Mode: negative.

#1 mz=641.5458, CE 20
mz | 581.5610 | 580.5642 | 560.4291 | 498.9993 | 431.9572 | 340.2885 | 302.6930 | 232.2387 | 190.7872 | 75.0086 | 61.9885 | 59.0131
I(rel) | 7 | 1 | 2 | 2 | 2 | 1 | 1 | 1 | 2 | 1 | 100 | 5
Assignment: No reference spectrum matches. Tentative formulas, best first: C37H73N2O6- 0.78. RT = 11.7 min

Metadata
Species named by the depositors: Mesocricetus auratus
Mass spectrometer: Agilent 6545 QTOF
Sample metadata: chromatography: Reversed phase; Agilent InfinityLab Poroshell 120 EC-C18 (100 x 3mm,2.7um); material: Brain
Title: Advanced Lipidomics Using UHPLC-ESI-QTOF-MS/MS Reveals Novel Lipids in Hibernating Syrian Hamsters
